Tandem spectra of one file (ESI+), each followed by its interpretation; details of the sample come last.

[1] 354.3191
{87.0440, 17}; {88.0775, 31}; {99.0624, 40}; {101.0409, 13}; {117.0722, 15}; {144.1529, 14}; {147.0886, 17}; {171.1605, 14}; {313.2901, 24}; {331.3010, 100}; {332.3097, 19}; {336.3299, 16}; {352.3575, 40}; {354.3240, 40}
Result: By mass alone: 87.0440 C4H7O2+. Eluted at 498 s.

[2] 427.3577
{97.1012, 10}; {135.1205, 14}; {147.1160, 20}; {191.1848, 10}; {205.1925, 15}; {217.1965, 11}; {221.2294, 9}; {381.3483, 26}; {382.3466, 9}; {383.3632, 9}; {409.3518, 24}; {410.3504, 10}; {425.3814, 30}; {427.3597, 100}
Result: By mass alone: 147.1160 C11H15+, 97.1012 C7H13+. Eluted at 500 s.

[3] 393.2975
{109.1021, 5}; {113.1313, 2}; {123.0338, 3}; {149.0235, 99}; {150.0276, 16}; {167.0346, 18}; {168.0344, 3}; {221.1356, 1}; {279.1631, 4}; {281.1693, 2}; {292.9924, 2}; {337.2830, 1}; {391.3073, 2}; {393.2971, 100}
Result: Ion C22H42NaO4+, likely [M+Na]+ of C22H42O4; structure open. Eluted at 503 s.

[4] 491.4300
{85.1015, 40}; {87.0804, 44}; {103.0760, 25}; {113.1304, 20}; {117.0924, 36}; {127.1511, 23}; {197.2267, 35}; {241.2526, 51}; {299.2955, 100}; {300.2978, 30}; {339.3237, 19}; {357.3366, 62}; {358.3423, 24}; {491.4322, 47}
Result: Best ion formula, uncertain: C28H59O6+. Eluted at 505 s.
Annotated peaks: 85.1015 = C6H13+; 87.0804 = C5H11O+; 103.0760 = C5H11O2+; 197.2267 = C14H29+; 241.2526 = C16H33O+; 299.2955 = C19H39O2+ loss of C9H20O4; 357.3366 = C22H45O3+ loss of C6H14O3; 491.4322 = C28H59O6+ precursor
Chance of each structure for C28H58O6 [M+H]+: CCCCCCCCCCCCCCCOCC(C)OCC(C)OCC(C)OCCOCCO (14%); CCCCCCCCCCCCCCCCCCC(COCC(O)COCCOCCO)OC (4%); none of these (82%)

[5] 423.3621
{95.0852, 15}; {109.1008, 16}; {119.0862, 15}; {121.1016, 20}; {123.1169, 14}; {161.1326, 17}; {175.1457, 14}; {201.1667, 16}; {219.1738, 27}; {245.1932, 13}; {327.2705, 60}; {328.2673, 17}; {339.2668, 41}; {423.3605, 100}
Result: Ion C30H47O+, likely [M+H]+ of C30H46O; structure open. Eluted at 506 s.

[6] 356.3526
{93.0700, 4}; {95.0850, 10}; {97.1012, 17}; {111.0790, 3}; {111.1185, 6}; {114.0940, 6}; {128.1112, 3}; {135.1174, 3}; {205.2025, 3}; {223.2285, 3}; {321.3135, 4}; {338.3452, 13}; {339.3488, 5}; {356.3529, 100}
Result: Ion formula C22H46NO2+; adduct and structure open. Eluted at 507 s.

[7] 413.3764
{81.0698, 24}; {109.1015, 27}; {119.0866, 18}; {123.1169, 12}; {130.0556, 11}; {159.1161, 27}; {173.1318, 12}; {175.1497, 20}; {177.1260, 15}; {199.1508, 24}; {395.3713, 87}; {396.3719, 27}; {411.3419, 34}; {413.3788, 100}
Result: Best ion formula, uncertain: C29H49O+. Eluted at 507 s.

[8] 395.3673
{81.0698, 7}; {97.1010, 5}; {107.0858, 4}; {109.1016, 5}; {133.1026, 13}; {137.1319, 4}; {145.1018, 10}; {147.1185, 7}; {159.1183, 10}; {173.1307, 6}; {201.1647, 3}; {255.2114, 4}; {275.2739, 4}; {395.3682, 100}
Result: Ion formula C29H47+; adduct and structure open. A better scan would help confirm this. Eluted at 508 s.

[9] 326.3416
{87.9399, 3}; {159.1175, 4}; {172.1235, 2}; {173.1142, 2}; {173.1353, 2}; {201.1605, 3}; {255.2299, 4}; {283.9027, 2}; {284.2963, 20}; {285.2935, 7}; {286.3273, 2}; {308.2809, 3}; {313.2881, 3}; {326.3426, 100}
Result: Ion formula C21H44NO+; adduct and structure open. A better scan would help confirm this. Eluted at 509 s.

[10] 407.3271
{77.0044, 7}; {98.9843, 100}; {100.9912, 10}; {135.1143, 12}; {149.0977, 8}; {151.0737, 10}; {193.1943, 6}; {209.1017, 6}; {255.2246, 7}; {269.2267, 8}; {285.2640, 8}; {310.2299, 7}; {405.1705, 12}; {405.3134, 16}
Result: Best ion formula, uncertain: C22H48O4P+. A better scan would help confirm this. Eluted at 510 s.
Annotated peaks: 98.9843 = H4O4P+; 193.1943 = C14H25+
Chance of each structure for C22H47O4P [M+H]+: diheptyl octyl phosphate, CCCCCCCCOP(=O)(OCCCCCCC)OCCCCCCC (4%); bis(9-methyldecyl) hydrogen phosphate, CC(C)CCCCCCCCOP(=O)(O)OCCCCCCCCC(C)C (3%); diundecyl hydrogen phosphate, CCCCCCCCCCCOP(=O)(O)OCCCCCCCCCCC (3%); none of these (90%)

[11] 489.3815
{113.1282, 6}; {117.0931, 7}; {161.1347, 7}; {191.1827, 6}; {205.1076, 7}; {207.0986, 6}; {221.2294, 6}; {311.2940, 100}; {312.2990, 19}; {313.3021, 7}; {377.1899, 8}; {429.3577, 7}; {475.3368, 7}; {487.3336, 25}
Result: Best ion formula, uncertain: C27H53O7+. A better scan would help confirm this. Eluted at 510 s.
Annotated peaks: 205.1076 = C9H17O5+; 311.2940 = C20H39O2+ loss of C7H14O5; 429.3577 = C25H49O5+ loss of C2H4O2

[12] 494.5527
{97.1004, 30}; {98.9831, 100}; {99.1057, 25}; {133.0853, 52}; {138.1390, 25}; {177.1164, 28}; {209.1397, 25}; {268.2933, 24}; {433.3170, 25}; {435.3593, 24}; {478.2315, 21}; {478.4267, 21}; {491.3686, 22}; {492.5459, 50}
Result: By mass alone: 97.1004 C7H13+. Eluted at 511 s.

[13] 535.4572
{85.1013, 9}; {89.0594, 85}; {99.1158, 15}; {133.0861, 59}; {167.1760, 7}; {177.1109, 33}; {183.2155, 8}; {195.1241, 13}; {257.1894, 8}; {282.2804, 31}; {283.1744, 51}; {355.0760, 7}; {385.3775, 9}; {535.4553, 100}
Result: Ion C30H63O7+, likely [M+H]+ of C30H62O7; structure open. Eluted at 512 s.
Annotated peaks: 85.1013 = C6H13+; 99.1158 = C7H15+; 257.1894 = C18H25O+; 283.1744 = C12H27O7+; 535.4553 = C30H63O7+ precursor
Chance of each structure for C30H62O7 [M+H]+: CCCCCCCCCCCCCCCCCCOCCOCCOCCOCCOCCOCCO (38%); CCCCCCCCCCCCOCCOCCOCCOCCOCCOCCOCCCCCC (5%); CCCCCCCCCCCCCCCCCCC(O)COCCOCCOCCOCCOCCO (4%); CCCCCCCCCCOCCOCCOCCOCCOCCOCCOCCCCCCCC (4%); CCCCCCCCCCCCCOCCOCCOCCOCCOCCOCCOCCCCC (3%); none of these (46%)

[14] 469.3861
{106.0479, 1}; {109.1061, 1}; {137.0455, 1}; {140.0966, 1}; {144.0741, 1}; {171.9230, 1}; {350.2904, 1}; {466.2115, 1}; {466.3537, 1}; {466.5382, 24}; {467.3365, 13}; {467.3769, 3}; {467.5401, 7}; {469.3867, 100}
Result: Best ion formula, uncertain: C26H54NaO5+. This ion alone may not settle the call. Eluted at 512 s.

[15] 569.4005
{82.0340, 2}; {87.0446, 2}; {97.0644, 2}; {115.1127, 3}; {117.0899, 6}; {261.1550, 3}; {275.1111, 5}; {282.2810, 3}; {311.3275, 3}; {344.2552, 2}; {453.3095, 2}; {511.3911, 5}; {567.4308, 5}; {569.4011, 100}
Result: Best ion formula, uncertain: C30H58NaO8+. A better scan would help confirm this. Eluted at 513 s.

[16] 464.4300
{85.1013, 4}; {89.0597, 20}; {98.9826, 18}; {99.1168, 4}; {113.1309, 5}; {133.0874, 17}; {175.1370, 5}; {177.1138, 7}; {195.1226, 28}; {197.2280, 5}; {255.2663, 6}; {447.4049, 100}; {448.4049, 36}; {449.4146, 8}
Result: Tentatively 2-[2-[2-(2-octadecoxyethoxy)ethoxy]ethoxy]ethanol, CCCCCCCCCCCCCCCCCCOCCOCCOCCOCCO or a related isomer (C26H54O5, [M+NH4]+). Class: Organooxygen compounds. Eluted at 514 s.
Annotated peaks: 85.1013 = C6H13+; 99.1168 = C7H15+; 195.1226 = C8H19O5+; 255.2663 = C17H35O+; 447.4049 = C26H55O5+ loss of NH3
Chance of each structure for C26H54O5 [M+NH4]+: 2-[2-[2-(2-octadecoxyethoxy)ethoxy]ethoxy]ethanol, CCCCCCCCCCCCCCCCCCOCCOCCOCCOCCO (52%); none of these (48%)

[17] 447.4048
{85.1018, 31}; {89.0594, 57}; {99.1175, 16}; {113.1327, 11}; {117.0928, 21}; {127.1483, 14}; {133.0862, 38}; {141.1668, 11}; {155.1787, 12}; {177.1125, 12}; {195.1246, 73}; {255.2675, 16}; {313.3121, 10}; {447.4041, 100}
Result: Ion C26H55O5+, likely [M+H]+ of C26H54O5; structure open. Eluted at 515 s.
Annotated peaks: 85.1018 = C6H13+; 99.1175 = C7H15+; 113.1327 = C8H17+; 127.1483 = C9H19+; 155.1787 = C11H23+; 255.2675 = C17H35O+ loss of C9H20O4; 447.4041 = C26H55O5+ precursor
Chance of each structure for C26H54O5 [M+H]+: 2-[2-[2-(2-octadecoxyethoxy)ethoxy]ethoxy]ethanol, CCCCCCCCCCCCCCCCCCOCCOCCOCCOCCO (49%); none of these (51%)

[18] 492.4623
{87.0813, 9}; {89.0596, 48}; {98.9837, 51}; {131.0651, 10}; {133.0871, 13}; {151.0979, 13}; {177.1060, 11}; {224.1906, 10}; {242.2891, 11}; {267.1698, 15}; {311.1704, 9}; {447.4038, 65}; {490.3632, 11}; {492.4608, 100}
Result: Precursor loses C2H7N to 447.4038. By mass alone: 89.0596 C4H9O2+, 87.0813 C5H11O+. Eluted at 515 s.

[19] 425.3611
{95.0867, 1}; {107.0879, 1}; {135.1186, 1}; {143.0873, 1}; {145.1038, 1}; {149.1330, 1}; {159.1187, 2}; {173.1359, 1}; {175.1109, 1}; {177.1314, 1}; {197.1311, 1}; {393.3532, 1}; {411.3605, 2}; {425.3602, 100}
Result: Best ion formula, uncertain: C26H49O4+. A better scan would help confirm this. Eluted at 517 s.

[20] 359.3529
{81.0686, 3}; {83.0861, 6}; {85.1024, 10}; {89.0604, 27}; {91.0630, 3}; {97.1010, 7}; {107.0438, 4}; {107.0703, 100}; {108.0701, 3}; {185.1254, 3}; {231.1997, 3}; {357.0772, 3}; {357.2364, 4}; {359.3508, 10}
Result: Ion C22H47O3+, likely [M+H]+ of C22H46O3; structure open. A better scan would help confirm this. Eluted at 518 s.
Annotated peaks: 83.0861 = C6H11+; 97.1010 = C7H13+; 107.0703 = C4H11O3+; 359.3508 = C22H47O3+ precursor
Chance of each structure for C22H46O3 [M+H]+: 2-(2-octadecoxyethoxy)ethanol, CCCCCCCCCCCCCCCCCCOCCOCCO (39%); 2-[2-(16-methylheptadecoxy)ethoxy]ethanol, CC(C)CCCCCCCCCCCCCCCOCCOCCO (4%); none of these (57%)

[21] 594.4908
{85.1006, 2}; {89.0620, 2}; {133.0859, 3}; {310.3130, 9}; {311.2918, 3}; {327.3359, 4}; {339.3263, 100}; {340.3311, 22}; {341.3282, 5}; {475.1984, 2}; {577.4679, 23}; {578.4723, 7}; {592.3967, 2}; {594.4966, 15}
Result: Ion C32H68NO8+, likely [M+NH4]+ of C32H64O8; structure open. Some main peaks are unassigned, so the spectrum may be mixed. Eluted at 521 s.

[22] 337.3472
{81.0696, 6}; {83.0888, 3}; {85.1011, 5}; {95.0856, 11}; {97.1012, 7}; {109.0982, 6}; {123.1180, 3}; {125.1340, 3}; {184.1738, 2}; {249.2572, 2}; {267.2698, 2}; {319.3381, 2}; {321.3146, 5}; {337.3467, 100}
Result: By mass alone: 97.1012 C7H13+, 95.0856 C7H11+, 85.1011 C6H13+, 81.0696 C6H9+. Eluted at 522 s.

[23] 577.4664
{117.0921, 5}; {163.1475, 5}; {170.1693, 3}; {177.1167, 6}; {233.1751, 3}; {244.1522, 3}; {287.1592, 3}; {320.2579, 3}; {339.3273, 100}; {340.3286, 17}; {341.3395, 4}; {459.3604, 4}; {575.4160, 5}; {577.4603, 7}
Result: Best ion formula, uncertain: C32H65O8+. Eluted at 522 s.

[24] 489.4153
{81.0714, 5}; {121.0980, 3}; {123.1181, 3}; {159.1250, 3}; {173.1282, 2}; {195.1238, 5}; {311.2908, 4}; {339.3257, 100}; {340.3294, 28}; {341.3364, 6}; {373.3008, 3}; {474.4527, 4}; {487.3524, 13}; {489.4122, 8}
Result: Best ion formula, uncertain: C28H57O6+. A better scan would help confirm this. Eluted at 524 s.
Annotated peaks: 339.3257 = C22H43O2+ loss of C6H14O4; 489.4122 = C28H57O6+ precursor

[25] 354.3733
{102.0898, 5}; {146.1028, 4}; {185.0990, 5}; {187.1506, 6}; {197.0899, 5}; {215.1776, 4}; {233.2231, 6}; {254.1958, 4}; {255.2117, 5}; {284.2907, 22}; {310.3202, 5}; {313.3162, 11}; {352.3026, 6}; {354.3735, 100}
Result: Best ion formula, uncertain: C23H48NO+. A better scan would help confirm this. Eluted at 524 s.

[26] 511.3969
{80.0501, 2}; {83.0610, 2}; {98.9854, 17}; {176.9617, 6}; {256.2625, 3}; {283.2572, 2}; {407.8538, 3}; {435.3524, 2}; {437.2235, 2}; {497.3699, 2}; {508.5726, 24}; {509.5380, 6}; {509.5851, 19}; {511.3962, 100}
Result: Best ion formula, uncertain: C28H56NaO6+. A better scan would help confirm this. Eluted at 525 s.

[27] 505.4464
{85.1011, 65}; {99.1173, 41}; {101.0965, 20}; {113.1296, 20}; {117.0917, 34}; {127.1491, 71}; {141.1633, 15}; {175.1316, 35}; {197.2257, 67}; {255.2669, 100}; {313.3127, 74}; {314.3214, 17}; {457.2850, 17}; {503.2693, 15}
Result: By mass alone: 141.1633 C10H21+, 117.0917 C6H13O2+, 101.0965 C6H13O+, 99.1173 C7H15+, 85.1011 C6H13+. Eluted at 526 s.

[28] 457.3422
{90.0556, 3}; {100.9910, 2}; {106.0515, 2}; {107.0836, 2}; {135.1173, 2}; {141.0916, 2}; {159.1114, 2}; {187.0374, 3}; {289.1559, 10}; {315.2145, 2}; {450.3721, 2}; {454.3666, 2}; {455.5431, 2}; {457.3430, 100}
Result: Best ion formula, uncertain: C28H45N2O3+. A better scan would help confirm this. Eluted at 526 s.

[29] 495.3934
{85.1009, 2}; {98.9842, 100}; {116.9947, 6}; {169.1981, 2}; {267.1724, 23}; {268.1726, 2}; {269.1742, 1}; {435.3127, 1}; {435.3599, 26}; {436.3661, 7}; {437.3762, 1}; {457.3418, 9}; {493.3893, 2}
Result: Ranked ion formulas (unconfirmed): C28H57NaO3P+ 0.08. Eluted at 529 s.

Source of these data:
Organism or sample type: Homo sapiens
Mass spectrometer: maXis impact HD
Extract: 90% ethanol-water
Method: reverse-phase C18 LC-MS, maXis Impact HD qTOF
Material: stool (fecal swab)
Dataset: American Gut Phase 1 - Metabolomics
